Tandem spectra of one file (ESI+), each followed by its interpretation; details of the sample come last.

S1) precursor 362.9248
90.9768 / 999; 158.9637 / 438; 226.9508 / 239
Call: Reads as inorganic or metal-containing ion. (p = 0.80). RT 5.5 min.

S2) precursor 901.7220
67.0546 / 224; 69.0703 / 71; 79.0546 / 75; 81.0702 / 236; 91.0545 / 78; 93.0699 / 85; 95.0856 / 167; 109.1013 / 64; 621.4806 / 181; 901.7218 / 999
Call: Tentative composition C57H98NaO6+. RT 5.6 min.

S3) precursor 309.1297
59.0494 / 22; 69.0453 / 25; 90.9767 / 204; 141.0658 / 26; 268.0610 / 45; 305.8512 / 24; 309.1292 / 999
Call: Small ions: 141.0658 C6H9N2O2+, 69.0453 C3H5N2+, 59.0494 C3H7O+. RT 5.6 min.

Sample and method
MS platform: Q Exactive Plus
Preparation in this study: Standard at 10 uM in 100% LC-MS-grade methanol, run on a C8 column, Q Exactive Plus.
Run type: standard
Dose: 10 uM
Method: C8 column, Q Exactive Plus
Extract: 100% LC-MS-grade methanol
Material: octadecenamide
Data set: Wildling Project Octadecenamide Standard
